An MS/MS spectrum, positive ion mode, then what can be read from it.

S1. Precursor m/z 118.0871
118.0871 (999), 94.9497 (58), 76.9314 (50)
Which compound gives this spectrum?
Ion formula probably C5H12NO2+. This scan alone may not settle the call. RT 7.1 min.

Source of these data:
MS platform: impact
Run type: blank
Method: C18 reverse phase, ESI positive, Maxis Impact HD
Dataset: Malawi Legume Study
